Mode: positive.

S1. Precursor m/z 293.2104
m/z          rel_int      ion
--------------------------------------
81.0705      177          C6H9+
83.0860      91           C6H11+
93.0704      144          C7H9+
95.0496      128          C6H7O+
95.0860      183          C7H11+
99.0808      107          C6H11O+
105.0702     81           C8H9+
107.0859     127          C8H11+
109.0650     114          C7H9O+
109.1014     119          C8H13+
111.0808     72           C7H11O+
119.0856     111          C9H11+
121.1013     114          C9H13+
123.0806     93           C8H11O+
125.0963     83
133.1013     122
135.1167     85           C10H15+
137.0597     65           C8H9O2+
137.0960     93           C9H13O+
147.1168     76           C11H15+
149.0960     74           C10H13O+
151.1116     172          C10H15O+
163.1115     66           C11H15O+
165.1275     72           C11H17O+
167.1430     65           C11H19O+
275.2004     130          C18H27O2+ loss of H2O
277.2155     318
293.2108     999          precursor
Interpretation: Composition C18H29O3+; not identified further. Likely class: Fatty Acyls. Retention time: 304 s.

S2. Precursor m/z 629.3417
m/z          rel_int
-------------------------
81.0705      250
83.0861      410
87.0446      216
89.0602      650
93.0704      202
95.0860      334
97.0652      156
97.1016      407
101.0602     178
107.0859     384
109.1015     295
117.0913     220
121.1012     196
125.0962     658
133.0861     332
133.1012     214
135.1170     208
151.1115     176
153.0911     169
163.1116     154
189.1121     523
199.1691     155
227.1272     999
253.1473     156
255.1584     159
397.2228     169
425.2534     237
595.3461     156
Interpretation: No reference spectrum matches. No confident formula. Low-mass fragments fit 135.1170 C10H15+, 121.1012 C9H13+, 117.0913 C6H13O2+, 109.1015 C8H13+, 107.0859 C8H11+, 101.0602 C5H9O2+, 97.1016 C7H13+, 97.0652 C6H9O+, 95.0860 C7H11+, 93.0704 C7H9+, 89.0602 C4H9O2+, 87.0446 C4H7O2+, 83.0861 C6H11+, 81.0705 C6H9+. Retention time: 304 s.

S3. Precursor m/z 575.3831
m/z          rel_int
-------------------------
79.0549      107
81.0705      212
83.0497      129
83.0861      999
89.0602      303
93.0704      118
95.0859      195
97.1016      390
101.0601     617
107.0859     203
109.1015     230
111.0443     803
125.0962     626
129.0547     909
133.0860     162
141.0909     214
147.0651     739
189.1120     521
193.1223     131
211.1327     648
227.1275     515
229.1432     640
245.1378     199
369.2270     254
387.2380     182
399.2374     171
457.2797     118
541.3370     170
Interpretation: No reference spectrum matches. No confident formula. Low-mass fragments fit 129.0547 C6H9O3+, 111.0443 C6H7O2+, 109.1015 C8H13+, 107.0859 C8H11+, 101.0601 C5H9O2+, 97.1016 C7H13+, 95.0859 C7H11+, 93.0704 C7H9+, 89.0602 C4H9O2+, 83.0861 C6H11+, 83.0497 C5H7O+, 81.0705 C6H9+, 79.0549 C6H7+. Retention time: 305 s.

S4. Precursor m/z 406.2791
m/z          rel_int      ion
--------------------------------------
79.0549      46           C6H7+
81.0705      101          C6H9+
83.0861      118          C6H11+
85.1016      45           C6H13+
89.0603      132          C4H9O2+
93.0704      81           C7H9+
95.0859      101          C7H11+
97.1016      291          C7H13+
107.0859     131          C8H11+
109.1015     128          C8H13+
125.0962     410
126.0995     51
127.1118     279          C8H15O+
133.0859     72
133.1011     45
135.0806     63           C9H11O+
153.0910     55           C9H13O2+
171.1016     113          C9H15O3+
189.1121     464          C9H17O4+
190.1156     47
201.1484     634          C11H21O3+
202.1516     93
227.1276     672
228.1310     111
245.1380     336          C12H21O5+
246.1416     72
371.2426     999          C20H35O6+ loss of H2O + NH3
372.2460     259
Interpretation: Best ion formula, uncertain: C20H40NO7+. Retention time: 305 s.

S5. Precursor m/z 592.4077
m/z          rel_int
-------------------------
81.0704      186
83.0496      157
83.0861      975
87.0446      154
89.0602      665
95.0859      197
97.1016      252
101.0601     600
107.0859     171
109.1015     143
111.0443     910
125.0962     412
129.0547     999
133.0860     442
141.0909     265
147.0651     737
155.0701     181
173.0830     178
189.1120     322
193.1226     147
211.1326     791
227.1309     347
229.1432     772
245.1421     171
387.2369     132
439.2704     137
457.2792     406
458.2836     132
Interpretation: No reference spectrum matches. Tentative formulas, best first: C30H58NO10+ (95% of fragment height). Low-mass fragments fit 129.0547 C6H9O3+, 111.0443 C6H7O2+, 109.1015 C8H13+, 107.0859 C8H11+, 101.0601 C5H9O2+, 97.1016 C7H13+, 95.0859 C7H11+, 89.0602 C4H9O2+, 87.0446 C4H7O2+, 83.0861 C6H11+, 83.0496 C5H7O+, 81.0704 C6H9+. Retention time: 305 s.

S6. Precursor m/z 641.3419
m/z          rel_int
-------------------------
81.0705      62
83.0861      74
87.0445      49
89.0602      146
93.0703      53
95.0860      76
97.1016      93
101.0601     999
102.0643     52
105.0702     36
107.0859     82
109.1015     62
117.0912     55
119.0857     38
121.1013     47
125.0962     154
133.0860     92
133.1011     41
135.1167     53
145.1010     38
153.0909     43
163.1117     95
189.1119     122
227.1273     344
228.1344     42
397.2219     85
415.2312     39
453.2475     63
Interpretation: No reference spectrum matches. Tentative formulas, best first: C35H49N2O9+ (97% of fragment height). Low-mass fragments fit 135.1167 C10H15+, 117.0912 C6H13O2+, 109.1015 C8H13+, 107.0859 C8H11+, 101.0601 C5H9O2+, 97.1016 C7H13+, 95.0860 C7H11+, 93.0703 C7H9+, 89.0602 C4H9O2+, 83.0861 C6H11+, 81.0705 C6H9+. Retention time: 305 s.

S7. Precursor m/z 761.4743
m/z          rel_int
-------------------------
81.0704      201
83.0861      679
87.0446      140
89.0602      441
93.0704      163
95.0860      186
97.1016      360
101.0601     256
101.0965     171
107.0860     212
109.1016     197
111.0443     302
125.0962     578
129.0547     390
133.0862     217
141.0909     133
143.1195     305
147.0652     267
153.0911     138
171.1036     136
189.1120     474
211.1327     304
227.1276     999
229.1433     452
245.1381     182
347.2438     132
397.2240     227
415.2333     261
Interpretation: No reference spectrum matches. No confident formula. Low-mass fragments fit 129.0547 C6H9O3+, 111.0443 C6H7O2+, 109.1016 C8H13+, 107.0860 C8H11+, 101.0965 C6H13O+, 101.0601 C5H9O2+, 97.1016 C7H13+, 95.0860 C7H11+, 93.0704 C7H9+, 89.0602 C4H9O2+, 87.0446 C4H7O2+, 83.0861 C6H11+, 81.0704 C6H9+. Retention time: 305 s.

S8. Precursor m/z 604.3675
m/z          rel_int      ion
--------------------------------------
81.0705      116          C6H9+
83.0861      188          C6H11+
87.0446      133          C4H7O2+
89.0602      466          C4H9O2+
95.0860      85           C7H11+
97.1016      357          C7H13+
101.0601     82           C5H9O2+
107.0858     159          C8H11+
109.1015     252          C8H13+
125.0962     587
133.0860     267
153.0909     99           C9H13O2+
171.1015     135          C9H15O3+
173.1176     82           C9H17O3+
177.1124     92           C8H17O4+
189.1120     577          C9H17O4+
227.1275     999          C12H19O4+
228.1308     166
245.1421     95
381.2271     112          C21H33O6+
397.2222     275          C21H33O7+
398.2257     85
399.2374     455          C21H35O7+
400.2408     146
415.2321     243          C21H35O8+
551.3212     110          C30H47O9+ loss of 2 H2O + NH3
569.3309     287          C30H49O10+ loss of H2O + NH3
570.3342     123
Interpretation: Best ion formula, uncertain: C30H54NO11+. Retention time: 306 s.

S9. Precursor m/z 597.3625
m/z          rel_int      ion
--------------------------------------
81.0704      141          C6H9+
83.0861      200          C6H11+
87.0446      132          C4H7O2+
89.0602      454          C4H9O2+
93.0704      112          C7H9+
95.0860      190          C7H11+
97.0652      72           C6H9O+
97.1015      129          C7H13+
99.0444      74           C5H7O2+
101.0601     359          C5H9O2+
105.0702     104          C8H9+
107.0859     145          C8H11+
109.1015     142          C8H13+
111.0443     91           C6H7O2+
117.0913     163          C6H13O2+
119.0856     76           C9H11+
121.1012     89           C9H13+
123.0805     72           C8H11O+
125.0962     220
129.0912     79           C7H13O2+
133.0860     297
133.1009     86
149.0961     74           C10H13O+
153.0910     72           C9H13O2+
173.0818     110          C8H13O4+
189.1120     162          C9H17O4+
227.1264     208
597.3625     999          precursor
Interpretation: Best ion formula, uncertain: C32H53O10+. A better scan would help confirm this. Retention time: 306 s.
Structure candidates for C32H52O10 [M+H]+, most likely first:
  C=CC1(C)C=C2CCC3C(C)(C)C(OC4OC(CO)C(O)C4O)CCC3(C)C2CC1OC1OC(C)C(OC)C(O)C1O, p=0.20
  not listed, p=0.80

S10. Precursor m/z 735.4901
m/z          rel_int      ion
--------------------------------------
81.0704      40           C6H9+
83.0861      72           C6H11+
87.0446      56           C4H7O2+
89.0602      168          C4H9O2+
93.0704      23           C7H9+
95.0860      48           C7H11+
97.1016      37           C7H13+
101.0601     45           C5H9O2+
101.0965     28           C6H13O+
105.0700     24           C8H9+
107.0859     42           C8H11+
109.0650     26           C7H9O+
109.1016     36           C8H13+
111.0443     29           C6H7O2+
117.0911     33           C6H13O2+
119.0857     25           C9H11+
121.1013     25           C9H13+
125.0963     62
131.0705     24           C6H11O3+
133.0860     92
143.1196     25
155.0703     32           C8H11O3+
173.0829     35
177.1122     31           C8H17O4+
184.0732     25           C9H12O4+•
189.1144     45
227.1309     63
735.4877     999          precursor
Interpretation: Best ion formula, uncertain: C38H71O13+. A better scan would help confirm this. Retention time: 306 s.
Structure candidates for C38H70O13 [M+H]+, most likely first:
  CC(C)(C)CC(C)(C)c1ccc(OCCOCCOCCOCCOCCOCCOCCOCCOCCOCCOCCOCCO)cc1, p=0.33
  CCCCCCCCc1ccc(OCCOCCOCCOCCOCCOCCOCCOCCOCCOCCOCCOCCO)cc1, p=0.04
  not listed, p=0.63

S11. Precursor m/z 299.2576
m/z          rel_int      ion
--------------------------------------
81.0704      881          C6H9+
83.0861      730          C6H11+
85.1017      250          C6H13+
93.0703      283          C7H9+
95.0860      999          C7H11+
97.1015      652          C7H13+
100.0761     391
105.0700     162          C8H9+
107.0858     302          C8H11+
109.1015     646          C8H13+
111.1171     354          C8H15+
119.0859     249          C9H11+
121.1013     316          C9H13+
123.1170     392          C9H15+
133.1012     339
135.1169     206          C10H15+
137.1326     206          C10H17+
141.1272     328          C9H17O+
147.1168     249          C11H15+
155.1429     303          C10H19O+
161.1346     166
165.1271     159
195.1377     348
245.2265     334          C18H29+ loss of 3 H2O
253.1950     260
263.2408     277
283.1925     162
299.2582     174          precursor
Interpretation: C18H35O3+; most likely C18H34O3 as [M+H]+. No structure assigned. Retention time: 307 s.
Structure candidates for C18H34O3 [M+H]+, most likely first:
  FA 18:1+1O, CCCCCCCCC1OC1CCCCCCCC(=O)O, p=0.31
  10-Oxooctadecanoic acid, CCCCCCCCC(=O)CCCCCCCCC(=O)O, p=0.05
  12-Oxooctadecanoic acid, CCCCCCC(=O)CCCCCCCCCCC(=O)O, p=0.04
  not listed, p=0.60

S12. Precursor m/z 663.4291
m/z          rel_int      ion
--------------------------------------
81.0704      25           C6H9+
83.0861      34           C6H11+
87.0446      23           C4H7O2+
89.0602      84           C4H9O2+
93.0703      17           C7H9+
95.0859      27           C7H11+
97.0651      14           C6H9O+
97.1015      18           C7H13+
101.0601     24           C5H9O2+
103.0392     13           C4H7O3+
105.0702     13           C8H9+
107.0859     29           C8H11+
109.1015     20           C8H13+
111.0444     13           C6H7O2+
117.0914     18           C6H13O2+
121.1014     20           C9H13+
125.0960     26
133.0860     42
133.1011     13
135.0804     13           C9H11O+
145.1016     13           C11H13+
149.0959     16           C10H13O+
163.1111     14           C11H15O+
177.1142     14
189.1143     16
227.1312     20
603.4053     23
663.4291     999          precursor
Interpretation: Best ion formula, uncertain: C32H64NaO12+. Another ion of the same compound would help confirm this. Retention time: 307 s.

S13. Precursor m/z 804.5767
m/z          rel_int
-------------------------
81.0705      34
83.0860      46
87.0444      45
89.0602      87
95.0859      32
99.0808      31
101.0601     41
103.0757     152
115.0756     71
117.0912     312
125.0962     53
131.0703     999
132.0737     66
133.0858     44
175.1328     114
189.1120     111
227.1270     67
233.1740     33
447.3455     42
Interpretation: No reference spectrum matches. No confident formula. Low-mass fragments fit 131.0703 C6H11O3+, 117.0912 C6H13O2+, 115.0756 C6H11O2+, 103.0757 C5H11O2+, 89.0602 C4H9O2+. Retention time: 308 s.

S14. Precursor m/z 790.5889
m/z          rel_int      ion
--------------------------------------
87.0446      40           C4H7O2+
89.0602      57           C4H9O2+ (piece *COC(C)CO)
97.0652      34
99.0808      75           C6H11O+
101.0965     51           C6H13O+
115.0756     195          C6H11O2+
117.0912     999          C6H13O2+
118.0945     71
129.0910     39
133.0860     38
157.1222     39
175.1328     420          C9H19O3+
176.1362     39
227.1274     33
233.1745     144          C12H25O4+
447.3465     49
Interpretation: [M+NH4]+ of C39H80O14, probably CC(O)COC(C)COC(C)COC(C)COC(C)COC(C)COC(C)COC(C)COC(C)COC(C)COC(C)COC(C)COC(C)CO. Likely class: Organooxygen compounds. Retention time: 308 s.
Structure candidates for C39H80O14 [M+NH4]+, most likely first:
  CC(O)COC(C)COC(C)COC(C)COC(C)COC(C)COC(C)COC(C)COC(C)COC(C)COC(C)COC(C)COC(C)CO, p=0.75
  not listed, p=0.25

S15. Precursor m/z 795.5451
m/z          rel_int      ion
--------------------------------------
81.0705      7            C6H9+
83.0860      9            C6H11+
87.0445      6            C4H7O2+
89.0602      16           C4H9O2+
95.0860      5            C7H11+
97.1016      6            C7H13+
101.0600     7            C5H9O2+
107.0858     6            C8H11+
125.0963     10
133.0858     8
189.1122     6            C9H17O4+
227.1308     9
795.5436     999          precursor
Interpretation: Tentatively CC(O)COC(C)COC(C)COC(C)COC(C)COC(C)COC(C)COC(C)COC(C)COC(C)COC(C)COC(C)COC(C)CO (C39H80O14, [M+Na]+). Likely class: Organooxygen compounds. Another ion of the same compound would help confirm this. Retention time: 308 s.

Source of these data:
Listed for the study as a whole: Homo sapiens, environmental samples
Mass spectrometer: Orbitrap (Q-Exactive)
Study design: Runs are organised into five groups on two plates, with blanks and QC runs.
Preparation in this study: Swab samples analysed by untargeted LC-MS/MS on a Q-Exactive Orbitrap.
Material: swab
Repository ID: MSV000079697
